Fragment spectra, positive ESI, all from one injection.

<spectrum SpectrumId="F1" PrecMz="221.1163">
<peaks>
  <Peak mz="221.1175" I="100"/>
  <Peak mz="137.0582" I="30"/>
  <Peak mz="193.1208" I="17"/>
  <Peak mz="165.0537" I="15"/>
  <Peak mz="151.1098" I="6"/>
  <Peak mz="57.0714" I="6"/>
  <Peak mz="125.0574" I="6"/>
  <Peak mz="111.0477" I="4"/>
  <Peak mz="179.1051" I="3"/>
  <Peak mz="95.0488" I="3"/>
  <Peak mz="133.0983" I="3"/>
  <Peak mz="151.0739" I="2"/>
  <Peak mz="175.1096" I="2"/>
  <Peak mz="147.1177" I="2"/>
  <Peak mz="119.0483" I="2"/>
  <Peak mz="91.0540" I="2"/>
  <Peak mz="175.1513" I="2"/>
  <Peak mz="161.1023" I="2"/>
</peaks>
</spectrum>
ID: The ion is C13H17O3+. This scan alone may not settle the call. Eluted at 53 s.

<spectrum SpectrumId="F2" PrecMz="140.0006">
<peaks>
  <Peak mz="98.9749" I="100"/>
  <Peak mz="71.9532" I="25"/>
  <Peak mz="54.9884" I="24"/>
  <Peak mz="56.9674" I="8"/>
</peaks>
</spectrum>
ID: Likely inorganic or metal-containing ion. Estimated probability 0.80. Eluted at 68 s.

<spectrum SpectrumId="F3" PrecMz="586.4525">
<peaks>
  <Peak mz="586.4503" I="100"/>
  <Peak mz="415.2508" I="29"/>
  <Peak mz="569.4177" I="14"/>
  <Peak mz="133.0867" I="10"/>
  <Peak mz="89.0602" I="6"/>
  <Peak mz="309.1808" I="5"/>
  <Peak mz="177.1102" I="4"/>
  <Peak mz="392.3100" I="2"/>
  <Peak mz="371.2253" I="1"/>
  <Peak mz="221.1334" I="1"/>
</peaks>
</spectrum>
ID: Small ions: 133.0867 C6H13O3+, 89.0602 C4H9O2+. Often a marker: 133.0867 (polyethylene glycol unit), 89.0602 (polyethylene glycol unit); isomers are possible. Eluted at 80 s.

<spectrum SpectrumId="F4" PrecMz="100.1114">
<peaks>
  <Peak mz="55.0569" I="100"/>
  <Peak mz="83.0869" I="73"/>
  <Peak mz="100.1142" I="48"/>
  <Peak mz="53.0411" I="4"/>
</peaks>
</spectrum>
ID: Ion formula probably C6H14N+. This scan alone may not settle the call. Eluted at 91 s.

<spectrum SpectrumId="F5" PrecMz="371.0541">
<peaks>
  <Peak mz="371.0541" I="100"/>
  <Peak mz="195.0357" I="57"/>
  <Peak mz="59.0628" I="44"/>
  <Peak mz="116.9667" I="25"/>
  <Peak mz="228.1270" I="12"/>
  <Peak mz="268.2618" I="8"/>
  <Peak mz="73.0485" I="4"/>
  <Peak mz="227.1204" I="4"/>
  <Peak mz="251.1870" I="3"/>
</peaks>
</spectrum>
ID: Likely metal adduct ion. This scan alone may not settle the call. Estimated probability 0.71. Eluted at 92 s.

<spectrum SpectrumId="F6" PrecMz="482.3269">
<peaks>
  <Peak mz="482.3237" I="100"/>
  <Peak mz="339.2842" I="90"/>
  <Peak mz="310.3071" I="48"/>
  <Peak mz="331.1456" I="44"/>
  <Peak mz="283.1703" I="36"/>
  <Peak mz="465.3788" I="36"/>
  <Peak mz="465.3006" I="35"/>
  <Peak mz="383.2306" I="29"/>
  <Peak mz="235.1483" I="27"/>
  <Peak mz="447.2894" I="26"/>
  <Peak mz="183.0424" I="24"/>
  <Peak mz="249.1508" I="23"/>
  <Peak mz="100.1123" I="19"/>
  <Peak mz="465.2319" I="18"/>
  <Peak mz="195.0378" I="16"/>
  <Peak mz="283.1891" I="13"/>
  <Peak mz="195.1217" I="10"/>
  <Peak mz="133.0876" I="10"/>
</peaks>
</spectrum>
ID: Mass differences fit NH3 to 465.3006, H2O + NH3 to 447.2894. Small ions: 100.1123 C6H14N+. Eluted at 95 s.

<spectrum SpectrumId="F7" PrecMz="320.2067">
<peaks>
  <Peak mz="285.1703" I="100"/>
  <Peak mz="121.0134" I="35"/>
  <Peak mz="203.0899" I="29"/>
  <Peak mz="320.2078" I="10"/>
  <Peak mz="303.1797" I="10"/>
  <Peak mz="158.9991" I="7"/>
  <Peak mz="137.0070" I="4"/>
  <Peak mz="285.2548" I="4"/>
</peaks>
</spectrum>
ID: Mass differences fit H2O + NH3 to 285.1703. Eluted at 106 s.

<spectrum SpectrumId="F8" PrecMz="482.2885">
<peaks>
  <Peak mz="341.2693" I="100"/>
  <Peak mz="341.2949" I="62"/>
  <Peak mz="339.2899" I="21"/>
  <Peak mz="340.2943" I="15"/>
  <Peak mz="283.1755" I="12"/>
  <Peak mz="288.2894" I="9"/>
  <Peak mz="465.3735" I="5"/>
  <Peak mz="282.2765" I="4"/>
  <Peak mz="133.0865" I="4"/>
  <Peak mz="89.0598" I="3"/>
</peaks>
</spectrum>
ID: Ion formula probably C22H45NO8P+. This scan alone may not settle the call. Estimated probability 0.82. Eluted at 107 s.
Fragment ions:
- 341.2693 C20H37O4+ (loss of C2H8NO4P)
- 339.2899 C21H39O3+ (loss of CH6NO5P)
- 288.2894 C17H38NO2+ (loss of C5H7O6P)

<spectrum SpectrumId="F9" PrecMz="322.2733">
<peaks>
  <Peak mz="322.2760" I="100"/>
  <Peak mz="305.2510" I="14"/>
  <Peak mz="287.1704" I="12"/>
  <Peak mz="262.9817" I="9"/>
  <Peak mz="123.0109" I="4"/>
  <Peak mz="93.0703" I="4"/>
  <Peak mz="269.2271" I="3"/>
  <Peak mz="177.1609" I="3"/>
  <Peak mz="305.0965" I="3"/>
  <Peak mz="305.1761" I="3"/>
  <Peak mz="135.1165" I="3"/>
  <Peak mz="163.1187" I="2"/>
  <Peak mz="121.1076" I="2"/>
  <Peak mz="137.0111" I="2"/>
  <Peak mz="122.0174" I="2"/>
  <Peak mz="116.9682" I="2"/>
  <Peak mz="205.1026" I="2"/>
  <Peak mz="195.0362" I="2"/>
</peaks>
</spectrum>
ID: The ion is C20H36NO2+. Eluted at 109 s.

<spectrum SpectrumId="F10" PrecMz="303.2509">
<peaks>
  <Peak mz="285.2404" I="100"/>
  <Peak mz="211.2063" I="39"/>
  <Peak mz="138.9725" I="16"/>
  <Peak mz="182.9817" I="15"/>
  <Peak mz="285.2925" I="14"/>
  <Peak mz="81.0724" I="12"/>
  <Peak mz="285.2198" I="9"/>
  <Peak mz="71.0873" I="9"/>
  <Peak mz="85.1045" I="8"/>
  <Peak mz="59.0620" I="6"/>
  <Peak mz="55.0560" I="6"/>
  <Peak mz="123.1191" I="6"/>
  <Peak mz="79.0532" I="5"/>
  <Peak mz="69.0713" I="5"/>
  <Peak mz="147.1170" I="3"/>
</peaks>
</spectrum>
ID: A weak lead: MG 14:0, C17H34O4, [M+H]+. Estimated probability 0.58. Eluted at 117 s.
Fragment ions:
- 285.2404 C17H33O3+ (loss of H2O)
- 211.2063 C14H27O+ (loss of C3H8O3)
- 79.0532 C6H7+

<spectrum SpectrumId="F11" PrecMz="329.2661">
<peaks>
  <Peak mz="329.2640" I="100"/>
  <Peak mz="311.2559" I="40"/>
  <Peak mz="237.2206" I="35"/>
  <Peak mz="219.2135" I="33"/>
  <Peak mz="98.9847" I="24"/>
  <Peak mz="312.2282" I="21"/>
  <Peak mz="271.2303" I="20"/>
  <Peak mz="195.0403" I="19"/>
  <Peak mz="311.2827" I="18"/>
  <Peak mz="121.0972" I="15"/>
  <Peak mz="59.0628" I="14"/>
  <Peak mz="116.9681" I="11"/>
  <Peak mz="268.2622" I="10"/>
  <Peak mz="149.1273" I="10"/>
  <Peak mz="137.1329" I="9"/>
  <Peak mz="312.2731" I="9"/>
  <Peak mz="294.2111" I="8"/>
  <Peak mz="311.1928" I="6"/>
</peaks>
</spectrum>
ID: Mass differences fit H2O to 311.2559. Eluted at 120 s.

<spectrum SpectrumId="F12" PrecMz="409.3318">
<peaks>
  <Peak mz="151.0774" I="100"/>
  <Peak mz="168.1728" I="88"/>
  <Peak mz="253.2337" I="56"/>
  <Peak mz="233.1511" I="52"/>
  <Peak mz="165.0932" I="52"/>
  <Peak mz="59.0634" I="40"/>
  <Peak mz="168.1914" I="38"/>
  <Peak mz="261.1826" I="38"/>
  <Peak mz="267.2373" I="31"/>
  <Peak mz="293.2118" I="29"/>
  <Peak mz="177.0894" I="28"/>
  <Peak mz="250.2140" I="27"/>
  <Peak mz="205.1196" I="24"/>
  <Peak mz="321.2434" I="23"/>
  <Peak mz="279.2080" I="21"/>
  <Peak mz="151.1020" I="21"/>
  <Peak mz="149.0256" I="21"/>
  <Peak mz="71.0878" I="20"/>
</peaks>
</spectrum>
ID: No annotation. Eluted at 122 s.

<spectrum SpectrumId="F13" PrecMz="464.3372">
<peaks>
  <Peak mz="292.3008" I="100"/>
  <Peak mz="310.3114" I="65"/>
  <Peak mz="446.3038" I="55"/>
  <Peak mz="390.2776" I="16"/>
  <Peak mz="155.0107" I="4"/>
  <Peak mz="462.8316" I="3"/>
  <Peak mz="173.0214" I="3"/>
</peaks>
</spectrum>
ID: Formula candidates: C27H46NO5+ (score 0.29, explains 77%). Eluted at 136 s.

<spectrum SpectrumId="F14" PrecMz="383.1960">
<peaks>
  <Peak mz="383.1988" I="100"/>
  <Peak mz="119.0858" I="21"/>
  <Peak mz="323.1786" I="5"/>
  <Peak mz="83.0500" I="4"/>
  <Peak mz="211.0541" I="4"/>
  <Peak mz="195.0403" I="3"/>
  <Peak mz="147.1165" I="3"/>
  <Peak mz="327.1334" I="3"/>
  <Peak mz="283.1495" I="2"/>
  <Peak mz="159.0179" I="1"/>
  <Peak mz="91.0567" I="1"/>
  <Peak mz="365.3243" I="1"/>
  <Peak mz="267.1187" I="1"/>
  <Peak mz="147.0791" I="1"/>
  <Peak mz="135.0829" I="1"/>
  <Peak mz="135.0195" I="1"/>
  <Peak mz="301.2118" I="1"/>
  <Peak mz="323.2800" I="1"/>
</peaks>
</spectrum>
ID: Mass differences fit C4H8 to 327.1334. Small ions: 147.1165 C11H15+, 119.0858 C9H11+, 83.0500 C5H7O+. Eluted at 143 s.

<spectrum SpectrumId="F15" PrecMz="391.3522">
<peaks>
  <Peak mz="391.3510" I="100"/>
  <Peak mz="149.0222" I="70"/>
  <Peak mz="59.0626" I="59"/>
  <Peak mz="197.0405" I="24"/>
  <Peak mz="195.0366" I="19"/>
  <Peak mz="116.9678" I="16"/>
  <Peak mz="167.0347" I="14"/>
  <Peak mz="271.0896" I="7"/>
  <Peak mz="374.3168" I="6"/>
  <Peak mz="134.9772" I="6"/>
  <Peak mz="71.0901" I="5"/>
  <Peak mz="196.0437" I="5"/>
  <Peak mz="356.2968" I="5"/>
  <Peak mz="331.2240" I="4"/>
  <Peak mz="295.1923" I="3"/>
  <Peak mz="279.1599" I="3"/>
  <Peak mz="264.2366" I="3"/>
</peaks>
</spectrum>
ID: The ion is C21H47N2O4+. Another ion of the same compound would help confirm this. Eluted at 143 s.

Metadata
Species: Mus musculus
Material: sciatic nerve
Strain: BL6 (C57BL/6J)
Time: 36 weeks of age
Treatment: control diet
Genotype: db/+ heterozygote
Method: QTOF positive mode
Data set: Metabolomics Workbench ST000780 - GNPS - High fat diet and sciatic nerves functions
